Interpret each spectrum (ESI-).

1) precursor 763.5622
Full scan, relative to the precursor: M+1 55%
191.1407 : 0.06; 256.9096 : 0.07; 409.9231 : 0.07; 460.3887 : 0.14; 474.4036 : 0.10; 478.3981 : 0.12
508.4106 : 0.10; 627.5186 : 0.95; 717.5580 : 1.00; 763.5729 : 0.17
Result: The ion is C40H80N2O9P-. This scan alone may not settle the call. Eluted at 4.6 min. CE 35.

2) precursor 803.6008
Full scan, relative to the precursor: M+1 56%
125.0964 : 0.52 (C8H13O-); 187.0964 : 0.26 (C9H15O4-); 261.1326 : 0.11 (C12H21O6-); 281.2470 : 0.47 (C18H33O2-); 295.2261 : 0.28 (C18H31O3-); 491.5385 : 0.08
525.3776 : 0.18 (C30H53O7-); 539.3557 : 0.12 (C30H51O8-); 640.6832 : 0.08; 803.6002 : 1.00 (C48H83O9- (precursor))
Result: Ion formula probably C48H83O9-. Eluted at 4.6 min. CE 35.

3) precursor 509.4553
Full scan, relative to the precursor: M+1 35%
86.0215 : 0.05; 122.0215 : 0.06; 149.9637 : 0.06; 195.8612 : 0.07; 245.0449 : 0.06; 286.2025 : 0.06
298.0801 : 0.05; 447.4556 : 0.47 (C31H59O-); 491.4455 : 0.16 (C32H59O3-); 509.4557 : 1.00 (C32H61O4- (precursor))
Result: Ion formula probably C32H61O4-. Eluted at 4.6 min. CE 35.

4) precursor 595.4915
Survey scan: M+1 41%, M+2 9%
186.9289 : 0.15; 281.2473 : 0.38 (C18H33O2-); 283.2631 : 0.20 (C18H35O2-); 311.2215 : 0.40 (C18H31O4-); 313.2374 : 1.00 (C18H33O4-); 322.9039 : 0.15
332.9011 : 0.14; 414.4932 : 0.12; 526.0075 : 0.12; 595.4923 : 0.69 (C36H67O6- (precursor))
Result: The ion is C36H67O6-. This scan alone may not settle the call. Eluted at 4.6 min. CE 35.

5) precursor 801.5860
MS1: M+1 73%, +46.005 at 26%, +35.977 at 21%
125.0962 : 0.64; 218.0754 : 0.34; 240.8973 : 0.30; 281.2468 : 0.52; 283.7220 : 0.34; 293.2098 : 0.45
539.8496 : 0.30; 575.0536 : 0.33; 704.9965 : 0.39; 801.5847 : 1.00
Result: Ion formula probably C48H81O9-. Another ion of the same compound would help confirm this. Eluted at 4.6 min. CE 35.

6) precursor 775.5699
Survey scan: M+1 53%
125.0966 : 0.48 (C8H13O-); 249.1862 : 0.22 (C16H25O2-); 293.2106 : 0.28 (C18H29O3-); 294.7122 : 0.22; 303.3113 : 0.22; 521.1172 : 0.22
529.6984 : 0.23; 537.3403 : 0.27 (C30H49O8-); 661.4254 : 0.25 (C38H61O9-); 775.5677 : 1.00 (C46H79O9- (precursor))
Result: Ion C46H79O9-, likely [M-H]- of C46H80O9; structure open. This scan alone may not settle the call. Eluted at 4.6 min. CE 35.

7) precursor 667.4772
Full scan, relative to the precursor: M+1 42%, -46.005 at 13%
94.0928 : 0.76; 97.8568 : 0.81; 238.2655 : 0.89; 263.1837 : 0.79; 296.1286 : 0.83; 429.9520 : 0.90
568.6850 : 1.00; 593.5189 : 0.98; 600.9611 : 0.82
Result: Ion formula probably C38H67O9-. Another ion of the same compound would help confirm this. Some main peaks are unassigned, so the spectrum may be mixed. Eluted at 4.6 min. CE 35.

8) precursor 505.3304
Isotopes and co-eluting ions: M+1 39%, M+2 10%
459.3249 : 1.00 (C32H43O2-); 505.3297 : 0.03 (C33H45O4- (precursor))
Result: Ion formula probably C33H45O4-. Eluted at 4.6 min. CE 35.

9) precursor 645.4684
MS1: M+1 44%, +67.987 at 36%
281.2471 : 0.91; 295.2262 : 0.74; 305.9641 : 0.24; 449.8135 : 0.25; 455.9910 : 0.28; 569.1496 : 0.29
577.4835 : 0.73; 596.1022 : 0.22; 599.4645 : 0.64 (C36H64NaO5-); 645.4711 : 1.00 (C37H66NaO7- (precursor))
Result: Ion formula probably C37H66NaO7-. Another ion of the same compound would help confirm this. Eluted at 4.6 min. CE 35.

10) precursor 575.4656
91.1294 : 0.08; 120.9061 : 0.09; 159.8690 : 0.12; 240.2150 : 0.12; 241.2161 : 1.00 (C15H29O2-); 279.2338 : 0.10 (C18H31O2-)
281.2471 : 0.93 (C18H33O2-); 293.2108 : 0.32 (C18H29O3-); 311.2211 : 0.16 (C18H31O4-); 333.2094 : 0.37
Result: Ion formula probably C36H63O5-. This scan alone may not settle the call. The spectrum may be mixed. Eluted at 4.6 min. CE 35.

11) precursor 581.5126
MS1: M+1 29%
112.0380 : 0.07; 120.1520 : 0.06; 192.2436 : 0.07; 281.2466 : 0.18 (C18H33O2-); 299.2575 : 1.00 (C18H35O3-); 581.5128 : 0.88 (C36H69O5- (precursor))
Result: Ion C36H69O5-, likely [M-H]- of C36H70O5; structure open. Class: Fatty Acyls. Eluted at 4.6 min. CE 35.
Candidates for C36H70O5 [M-H]-, with the chance of each: 0.26 12-(12-hydroxyoctadecanoyloxy)octadecanoic acid, CCCCCCC(O)CCCCCCCCCCC(=O)OC(CCCCCC)CCCCCCCCCCC(=O)O; 0.26 12-(7-hydroxyoctadecanoyloxy)octadecanoic acid, CCCCCCCCCCCC(O)CCCCCC(=O)OC(CCCCCC)CCCCCCCCCCC(=O)O; 0.10 2-(12-hydroxyoctadecanoyloxy)octadecanoic acid, CCCCCCCCCCCCCCCCC(OC(=O)CCCCCCCCCCC(O)CCCCCC)C(=O)O; 0.10 4-(12-hydroxyoctadecanoyloxy)octadecanoic acid, CCCCCCCCCCCCCCC(CCC(=O)O)OC(=O)CCCCCCCCCCC(O)CCCCCC; 0.05 17-(17-carboxyheptadecan-2-yloxy)octadecanoic acid, CC(CCCCCCCCCCCCCCCC(=O)O)OC(C)CCCCCCCCCCCCCCCC(=O)O; 0.23 none of these

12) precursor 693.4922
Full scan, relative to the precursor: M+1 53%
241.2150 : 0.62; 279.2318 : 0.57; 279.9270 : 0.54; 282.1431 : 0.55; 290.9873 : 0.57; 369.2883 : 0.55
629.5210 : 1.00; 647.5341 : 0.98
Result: Ion formula probably C38H68F3O7-. Another ion of the same compound would help confirm this. Eluted at 4.6 min. CE 35.

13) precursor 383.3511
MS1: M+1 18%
80.9976 : 0.06; 84.0086 : 0.06; 246.8836 : 0.05; 337.3459 : 0.36 (C23H45O-); 383.3515 : 1.00 (C24H47O3- (precursor))
Result: The ion is C24H47O3-. Class: Fatty Acyls. This scan alone may not settle the call. Eluted at 4.6 min. CE 35.

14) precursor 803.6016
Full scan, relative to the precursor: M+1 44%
125.0964 : 0.34 (C8H13O-); 187.0965 : 0.13 (C9H15O4-); 223.0268 : 0.08; 261.1327 : 0.10 (C12H21O6-); 277.2149 : 0.08 (C18H29O2-); 281.2469 : 0.25 (C18H33O2-)
295.2269 : 0.15 (C18H31O3-); 525.3770 : 0.22 (C30H53O7-); 539.3552 : 0.12 (C30H51O8-); 803.6005 : 1.00 (C48H83O9- (precursor))
Result: Ion formula probably C48H83O9-. Eluted at 4.6 min. CE 35.

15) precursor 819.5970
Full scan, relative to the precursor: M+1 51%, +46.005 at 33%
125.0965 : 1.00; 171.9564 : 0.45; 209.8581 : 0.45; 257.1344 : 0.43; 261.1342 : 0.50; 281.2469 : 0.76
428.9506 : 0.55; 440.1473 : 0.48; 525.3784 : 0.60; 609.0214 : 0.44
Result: The ion is C48H83O10-. This scan alone may not settle the call. Eluted at 4.6 min. CE 35.

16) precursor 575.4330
121.9619 : 0.12; 192.9387 : 0.11; 241.2160 : 0.44 (C15H29O2-); 281.2473 : 1.00 (C18H33O2-); 293.2108 : 0.34 (C18H29O3-); 311.2210 : 0.27 (C18H31O4-)
333.2094 : 0.12; 352.3158 : 0.11; 442.1801 : 0.12; 575.4321 : 0.53 (C35H59O6- (precursor))
Result: Ion formula probably C35H59O6-. This scan alone may not settle the call. The spectrum may be mixed. Eluted at 4.6 min. CE 35.

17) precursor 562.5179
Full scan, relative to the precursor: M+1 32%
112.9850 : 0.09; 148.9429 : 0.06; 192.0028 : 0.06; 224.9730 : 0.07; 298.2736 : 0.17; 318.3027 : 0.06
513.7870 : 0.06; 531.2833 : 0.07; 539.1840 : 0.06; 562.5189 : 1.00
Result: Ion formula probably C36H68NO3-. This scan alone may not settle the call. Eluted at 4.6 min. CE 35.

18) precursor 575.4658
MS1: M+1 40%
92.0264 : 0.19; 211.1331 : 0.17 (C12H19O3-); 241.2159 : 0.39 (C15H29O2-); 245.8342 : 0.14; 281.2470 : 1.00 (C18H33O2-); 293.2109 : 0.34 (C18H29O3-)
311.2214 : 0.29 (C18H31O4-); 397.8600 : 0.15; 478.6623 : 0.16; 575.4705 : 0.29 (C36H63O5- (precursor))
Result: Ion formula probably C36H63O5-. Eluted at 4.7 min. CE 35.

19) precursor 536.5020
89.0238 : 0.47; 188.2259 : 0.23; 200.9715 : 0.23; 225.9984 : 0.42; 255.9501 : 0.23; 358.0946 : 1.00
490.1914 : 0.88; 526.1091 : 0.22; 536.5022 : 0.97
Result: Ion formula probably C34H66NO3-. This scan alone may not settle the call. Some main peaks are unassigned, so the spectrum may be mixed. The spectrum may be mixed. Eluted at 4.7 min. CE 35.

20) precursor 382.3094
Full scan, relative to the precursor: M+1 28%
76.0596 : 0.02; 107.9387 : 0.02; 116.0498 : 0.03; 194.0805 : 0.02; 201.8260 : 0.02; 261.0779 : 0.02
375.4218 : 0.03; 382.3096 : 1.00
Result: Ion formula probably C26H40NO-. This scan alone may not settle the call. Eluted at 4.7 min. CE 35.

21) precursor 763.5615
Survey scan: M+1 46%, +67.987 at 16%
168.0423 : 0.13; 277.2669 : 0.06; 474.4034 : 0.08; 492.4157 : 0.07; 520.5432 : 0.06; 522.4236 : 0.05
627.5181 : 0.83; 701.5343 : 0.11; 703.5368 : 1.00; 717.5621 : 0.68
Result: Ion formula probably C40H80N2O9P-. This scan alone may not settle the call. Eluted at 4.7 min. CE 35.

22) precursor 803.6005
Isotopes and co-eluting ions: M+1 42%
125.0964 : 0.37 (C8H13O-); 187.0964 : 0.19 (C9H15O4-); 277.2151 : 0.07 (C18H29O2-); 281.2469 : 0.32 (C18H33O2-); 295.2257 : 0.09 (C18H31O3-); 301.9728 : 0.07
525.3779 : 0.17 (C30H53O7-); 539.3568 : 0.08 (C30H51O8-); 771.8661 : 0.07; 803.6006 : 1.00 (C48H83O9- (precursor))
Result: Ion formula probably C48H83O9-. Eluted at 4.7 min. CE 35.

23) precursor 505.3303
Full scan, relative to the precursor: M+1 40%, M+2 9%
164.9262 : 0.03; 411.6920 : 0.02; 459.3246 : 1.00 (C32H43O2-); 492.5224 : 0.02; 505.3282 : 0.05 (C33H45O4- (precursor))
Result: Ion formula probably C33H45O4-. Eluted at 4.7 min. CE 35.

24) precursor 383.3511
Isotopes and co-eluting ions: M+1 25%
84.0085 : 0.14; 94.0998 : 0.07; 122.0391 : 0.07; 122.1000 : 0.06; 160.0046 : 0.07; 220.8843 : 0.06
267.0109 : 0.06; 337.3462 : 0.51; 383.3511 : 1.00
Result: Ion formula probably C24H47O3-. Eluted at 4.7 min. CE 35.

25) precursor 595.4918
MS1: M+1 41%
112.9851 : 0.16; 196.8422 : 0.13; 256.3051 : 0.11; 281.2472 : 0.35 (C18H33O2-); 283.2621 : 0.18 (C18H35O2-); 311.2224 : 0.20 (C18H31O4-)
313.2367 : 1.00 (C18H33O4-); 322.9030 : 0.13; 406.3357 : 0.12; 595.4923 : 0.48 (C36H67O6- (precursor))
Result: Ion formula probably C36H67O6-. Eluted at 4.7 min. CE 35.

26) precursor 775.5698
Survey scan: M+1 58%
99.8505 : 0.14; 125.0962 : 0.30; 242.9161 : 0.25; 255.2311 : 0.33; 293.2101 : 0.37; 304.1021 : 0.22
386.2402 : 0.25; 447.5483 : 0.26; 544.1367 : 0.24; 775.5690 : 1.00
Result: The ion is C46H79O9-. This scan alone may not settle the call. Eluted at 4.7 min. CE 35.

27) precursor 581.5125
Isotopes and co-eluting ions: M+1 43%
281.2471 : 0.16 (C18H33O2-); 299.2576 : 1.00 (C18H35O3-); 581.5123 : 0.90 (C36H69O5- (precursor))
Result: Ion formula probably C36H69O5-. Class: Fatty Acyls. Eluted at 4.7 min. CE 35.

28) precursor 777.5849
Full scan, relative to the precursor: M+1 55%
125.0964 : 0.39 (C8H13O-); 187.0963 : 0.12 (C9H15O4-); 246.8126 : 0.06; 255.2316 : 0.31 (C16H31O2-); 277.2171 : 0.07 (C18H29O2-); 439.6704 : 0.08
499.3608 : 0.20 (C28H51O7-); 539.3568 : 0.16 (C30H51O8-); 567.3861 : 0.07 (C32H55O8-); 777.5844 : 1.00 (C46H81O9- (precursor))
Result: Ion formula probably C46H81O9-. Eluted at 4.7 min. CE 35.

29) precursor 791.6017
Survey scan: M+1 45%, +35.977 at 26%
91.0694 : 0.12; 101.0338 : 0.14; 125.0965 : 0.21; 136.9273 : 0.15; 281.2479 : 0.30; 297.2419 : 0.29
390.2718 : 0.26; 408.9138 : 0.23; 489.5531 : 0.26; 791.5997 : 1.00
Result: Ion formula probably C47H83O9-. This scan alone may not settle the call. Eluted at 4.7 min. CE 35.

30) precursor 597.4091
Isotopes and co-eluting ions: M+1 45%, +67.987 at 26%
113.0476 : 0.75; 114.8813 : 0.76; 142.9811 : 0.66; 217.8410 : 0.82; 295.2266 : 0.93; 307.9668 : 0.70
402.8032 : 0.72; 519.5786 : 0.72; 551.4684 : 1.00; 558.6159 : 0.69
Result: Ion formula probably C35H58NaO6-. Another ion of the same compound would help confirm this. Some main peaks are unassigned, so the spectrum may be mixed. Eluted at 4.7 min. CE 35.

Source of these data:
Instrument: Obitrap ID-X Tribrid
Method: HILIC, negative ESI, metabolomics
Run type: pooled QC
Run details: material: Bone
Study: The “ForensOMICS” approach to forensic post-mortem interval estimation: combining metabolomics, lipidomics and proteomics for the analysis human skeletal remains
